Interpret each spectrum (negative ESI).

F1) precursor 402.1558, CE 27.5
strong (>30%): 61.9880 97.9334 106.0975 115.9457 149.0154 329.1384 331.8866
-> The ion is C21H24NO7-. Some main peaks are unassigned, so the spectrum may be mixed.

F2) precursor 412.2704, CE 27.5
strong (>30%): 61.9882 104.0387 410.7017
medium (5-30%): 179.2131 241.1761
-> Tentative composition C22H38NO6-. Some main peaks are unassigned, so the spectrum may be mixed.

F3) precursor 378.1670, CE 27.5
strong (>30%): 152.0717 [C8H10NO2-] 164.0716 [C9H10NO2-] 217.1080 [C10H17O5-] 343.1297 [C18H19N2O5-] 360.1561 [C18H22N3O5-]
medium (5-30%): 59.0139 [C2H3O2-] 98.0247 [C4H4NO2-] 113.0357 [C4H5N2O2-] 115.0878 [C5H11N2O-] 147.0452 [C9H7O2-] 151.0875 [C8H11N2O-] 155.1077 [C9H15O2-] 299.1402 [C17H19N2O3-] 378.1650 [C18H24N3O6- (precursor)]
-> Tentatively Asp-Val-Phe, CC(C)C(NC(=O)C(N)CC(=O)O)C(=O)NC(Cc1ccccc1)C(=O)O or a related isomer (C18H25N3O6, [M-H]-). Likely class: Polypeptides.
Possible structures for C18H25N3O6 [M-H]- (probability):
- 0.65 Asp-Val-Phe, CC(C)C(NC(=O)C(N)CC(=O)O)C(=O)NC(Cc1ccccc1)C(=O)O
- 0.35 none of these

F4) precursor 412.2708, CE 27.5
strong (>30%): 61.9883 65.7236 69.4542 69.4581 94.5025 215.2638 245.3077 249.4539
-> Tentative composition C22H38NO6-. Some main peaks are unassigned, so the spectrum may be mixed.

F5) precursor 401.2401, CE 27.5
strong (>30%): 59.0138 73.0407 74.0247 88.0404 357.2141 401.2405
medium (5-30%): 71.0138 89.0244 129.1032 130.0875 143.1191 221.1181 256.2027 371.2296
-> Precursor loses CH2O to 371.2296. Tentative formulas, best first: C18H33N4O6- (96% of fragment height). The first would be C18H34N4O6 as [M-H]-. If C18H33N4O6-: fragment formulas: 371.2296 C17H31N4O5-, 357.2141 C16H29N4O5-, 256.2027 C13H26N3O2-, 221.1181 C13H17O3-, 143.1191 C7H15N2O-, 130.0875 C6H12NO2-, 129.1032 C6H13N2O-, 89.0244 C3H5O3-, 88.0404 C3H6NO2-, 74.0247 C2H4NO2-, 73.0407 C2H5N2O-, 71.0138 C3H3O2-, 59.0138 C2H3O2-. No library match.

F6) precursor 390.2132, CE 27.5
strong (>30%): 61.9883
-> Tentative composition C18H32NO8-.

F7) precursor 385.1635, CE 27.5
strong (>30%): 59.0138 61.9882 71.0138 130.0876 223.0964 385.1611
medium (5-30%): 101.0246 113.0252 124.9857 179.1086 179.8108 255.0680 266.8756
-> Small ions: 130.0876 C6H12NO2-, 101.0246 C4H5O3-, 71.0138 C3H3O2-, 59.0138 C2H3O2-. No formula scored well. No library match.

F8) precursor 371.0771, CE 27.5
strong (>30%): 121.0295 [C7H5O2-]
medium (5-30%): 61.9883 122.0328 179.0348 [C9H7O4-] 371.0768 [C19H15O8- (precursor)]
-> Likely formula C19H16O8 ([M-H]-, ion C19H15O8-).

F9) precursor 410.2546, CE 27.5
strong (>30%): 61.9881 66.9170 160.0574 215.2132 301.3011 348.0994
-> Tentative composition C22H36NO6-. Some main peaks are unassigned, so the spectrum may be mixed.

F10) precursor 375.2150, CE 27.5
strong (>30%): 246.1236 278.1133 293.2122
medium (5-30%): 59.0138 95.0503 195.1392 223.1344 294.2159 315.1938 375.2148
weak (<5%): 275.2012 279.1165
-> Precursor loses C2H4O2 to 315.1938. Small ions: 95.0503 C6H7O-, 59.0138 C2H3O2-. No formula scored well. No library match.

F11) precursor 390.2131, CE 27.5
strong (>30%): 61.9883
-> Tentative composition C18H32NO8-.

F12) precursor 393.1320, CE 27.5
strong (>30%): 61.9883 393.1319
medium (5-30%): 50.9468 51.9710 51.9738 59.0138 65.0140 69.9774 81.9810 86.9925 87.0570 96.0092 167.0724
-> Small ions: 96.0092 C4H2NO2-, 87.0570 C3H7N2O-, 59.0138 C2H3O2-. Tentative formulas, best first: C19H17N6O4- (46% of fragment height). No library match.

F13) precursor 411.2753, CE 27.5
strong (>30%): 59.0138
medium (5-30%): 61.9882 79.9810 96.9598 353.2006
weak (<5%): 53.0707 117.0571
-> Small ions: 59.0138 C2H3O2-. Tentative formulas, best first: C23H39O6- (36% of fragment height). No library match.

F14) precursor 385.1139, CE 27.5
strong (>30%): 190.0271 [C10H6O4-•] 205.0504 [C11H9O4-]
medium (5-30%): 59.0138 [C2H3O2-] 71.0138 [C3H3O2-] 149.0244 [C8H5O3-] 164.0475 175.0035 206.0543 223.0610 [C11H11O5-] 247.0612 [C13H11O5-] 385.1133 [C17H21O10- (precursor)]
weak (<5%): 89.0244 [C3H5O3-] 119.0138 147.0087
-> Likely formula C17H22O10 ([M-H]-, ion C17H21O10-). Likely class: Cinnamic acids and derivatives.
Possible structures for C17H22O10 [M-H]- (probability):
- 0.08 Sinapoylhexoside, COc1cc(C=CC(=O)OC2OC(CO)C(O)C(O)C2O)cc(OC)c1O
- 0.03 COc1cc(C=CC(=O)OC2C(CO)OC(O)C(O)C2O)cc(OC)c1O
- 0.03 COc1cc(C=CC(=O)OC2C(O)OC(CO)C(O)C2O)cc(OC)c1O (in silico)
- 0.86 none of these

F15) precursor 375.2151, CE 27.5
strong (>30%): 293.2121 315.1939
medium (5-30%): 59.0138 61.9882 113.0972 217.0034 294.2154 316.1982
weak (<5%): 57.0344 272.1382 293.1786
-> Precursor loses C2H4O2 to 315.1939. Small ions: 113.0972 C7H13O-, 59.0138 C2H3O2-. No formula scored well. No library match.

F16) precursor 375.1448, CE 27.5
strong (>30%): 150.0322 [C8H6O3-•] 165.0556 [C9H9O3-] 195.0662 [C10H11O4-]
medium (5-30%): 59.0138 [C2H3O2-] 121.0294 [C7H5O2-] 122.0374 [C7H6O2-•] 137.0243 [C7H5O3-] 146.0372 149.0244 [C8H5O3-] 164.0479 [C9H8O3-•] 179.0714 [C10H11O3-] 180.0427 217.0028 327.1234 [C19H19O5-]
-> Tentatively COc1cc(C(O)C(CO)Oc2ccc(C=CCO)cc2OC)ccc1O (C20H24O7, [M-H]-).
Possible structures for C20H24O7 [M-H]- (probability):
- 0.51 COc1cc(C(O)C(CO)Oc2ccc(C=CCO)cc2OC)ccc1O
- 0.05 COc1cc(C=CCO)ccc1Oc1ccc(C(O)C(O)CO)cc1OC
- 0.05 COc1cc(C(O)C(CO)Oc2cccc(OC)c2C=CCO)ccc1O
- 0.39 none of these

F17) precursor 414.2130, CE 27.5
strong (>30%): 59.0138 [C2H3O2-] 102.0561 [C4H8NO2-] 128.0355 [C5H6NO3-] 285.1821
medium (5-30%): 58.0298 [C2H4NO-] 71.0138 [C3H3O2-] 89.0244 [C3H5O3-] 101.0246 [C4H5O3-] 129.1034 130.0875 [C6H12NO2-] 146.0463 [C5H8NO4-] 199.1817 205.0505 [C11H9O4-] 371.2057
-> Tentative composition C20H32NO8-.

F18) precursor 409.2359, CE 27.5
strong (>30%): 78.9590 [O3P-] 152.9958 [C3H6O5P-]
medium (5-30%): 409.2356 [C19H38O7P- (precursor)]
weak (<5%): 96.9695 [H2O4P-]
-> Probably LPA 16:0, C19H39O7P, as [M-H]-.

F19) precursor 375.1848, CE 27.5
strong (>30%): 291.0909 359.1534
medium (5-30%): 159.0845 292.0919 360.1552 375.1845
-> Tentative formulas, best first: C20H28N2O3P- (58% of fragment height); C21H28ClN2O2- (58% of fragment height). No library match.

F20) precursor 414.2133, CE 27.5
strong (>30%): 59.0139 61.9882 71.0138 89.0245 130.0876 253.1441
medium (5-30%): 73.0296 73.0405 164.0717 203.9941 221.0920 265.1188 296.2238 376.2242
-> Tentative formulas, best first: C20H32NO8- (75% of fragment height). If C20H32NO8-: peaks explained: 296.2238 C17H30NO3-, 253.1441 C14H21O4-, 164.0717 C9H10NO2-, 130.0876 C6H12NO2-, 89.0245 C3H5O3-, 73.0296 C3H5O2-, 71.0138 C3H3O2-, 59.0139 C2H3O2-. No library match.

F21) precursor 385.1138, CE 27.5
strong (>30%): 59.0138 [C2H3O2-] 190.0272 [C10H6O4-•] 205.0504 [C11H9O4-]
medium (5-30%): 71.0138 [C3H3O2-] 85.0295 [C4H5O2-] 89.0244 [C3H5O3-] 101.0244 [C4H5O3-] 113.0245 [C5H5O3-] 152.0844 [C9H12O2-•] 153.0920 [C9H13O2-] 164.0480 175.0036 205.1229 [C13H17O2-] 223.0610 [C11H11O5-]
-> Likely formula C17H22O10 ([M-H]-, ion C17H21O10-). Likely class: Cinnamic acids and derivatives.
Possible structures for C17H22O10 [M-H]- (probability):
- 0.08 Sinapoylhexoside, COc1cc(C=CC(=O)OC2OC(CO)C(O)C(O)C2O)cc(OC)c1O
- 0.03 COc1cc(C=CC(=O)OC2C(CO)OC(O)C(O)C2O)cc(OC)c1O
- 0.03 COc1cc(C=CC(=O)OC2C(O)OC(CO)C(O)C2O)cc(OC)c1O (in silico)
- 0.86 none of these

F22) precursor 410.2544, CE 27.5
strong (>30%): 87.0087 [C3H3O3-]
medium (5-30%): 61.9882 68.0145 [C3H2NO-] 72.9753 107.8974 118.8998 170.9108 266.7219 292.2271 348.1995
-> Tentative composition C22H36NO6-.

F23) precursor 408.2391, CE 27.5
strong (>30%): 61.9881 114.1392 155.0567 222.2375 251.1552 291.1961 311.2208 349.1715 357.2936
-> Tentative composition C22H34NO6-.

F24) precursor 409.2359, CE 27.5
strong (>30%): 78.9590 [O3P-] 152.9958 [C3H6O5P-]
medium (5-30%): 96.9696 [H2O4P-] 409.2356 [C19H38O7P- (precursor)]
-> Probably LPA 16:0, C19H39O7P, as [M-H]-.

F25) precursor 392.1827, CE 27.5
strong (>30%): 164.0717 [C9H10NO2-] 357.1455 [C19H21N2O5-] 374.1720 [C19H24N3O5-]
medium (5-30%): 59.0138 [C2H3O2-] 96.0092 [C4H2NO2-] 98.0247 [C4H4NO2-] 113.0357 [C4H5N2O2-] 147.0452 [C9H7O2-] 166.0874 [C9H12NO2-] 277.1560 [C15H21N2O3-] 313.1557 [C18H21N2O3-] 356.2543 358.1485 392.1881
-> Tentatively Asp-Leu-Phe, CC(C)CC(NC(=O)C(N)CC(=O)O)C(=O)NC(Cc1ccccc1)C(=O)O or a related isomer (C19H27N3O6, [M-H]-).
Possible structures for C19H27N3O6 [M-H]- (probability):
- 0.20 Asp-Ile-Phe, CCC(C)C(NC(=O)C(N)CC(=O)O)C(=O)NC(Cc1ccccc1)C(=O)O
- 0.13 Asp-Leu-Phe, CC(C)CC(NC(=O)C(N)CC(=O)O)C(=O)NC(Cc1ccccc1)C(=O)O
- 0.67 none of these

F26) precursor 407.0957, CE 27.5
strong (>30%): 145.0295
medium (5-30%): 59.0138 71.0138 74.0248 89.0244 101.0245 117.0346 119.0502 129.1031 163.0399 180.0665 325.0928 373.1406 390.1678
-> Small ions: 129.1031 C6H13N2O-, 101.0245 C4H5O3-, 89.0244 C3H5O3-, 74.0248 C2H4NO2-, 71.0138 C3H3O2-, 59.0138 C2H3O2-. Tentative formulas, best first: C15H23N2O7S2- (78% of fragment height). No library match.

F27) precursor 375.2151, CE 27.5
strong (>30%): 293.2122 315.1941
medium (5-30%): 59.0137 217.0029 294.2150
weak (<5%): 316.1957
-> Precursor loses C2H4O2 to 315.1941. Small ions: 59.0137 C2H3O2-. No formula scored well. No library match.

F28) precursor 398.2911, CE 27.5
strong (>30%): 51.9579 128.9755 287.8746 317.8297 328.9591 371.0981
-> Tentative composition C22H40NO5-. Some main peaks are unassigned, so the spectrum may be mixed.

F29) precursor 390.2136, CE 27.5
strong (>30%): 61.9883
medium (5-30%): 50.5363 55.3717 59.0138 [C2H3O2-] 70.7679 84.5965 162.2614
-> The ion is C18H32NO8-.

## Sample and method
Study organism: Pinellia ternata
Mass spectrometer: Q Exactive
Dataset: Reference metabolome of Pinellia ternata, several tissues, redundant spectra removed
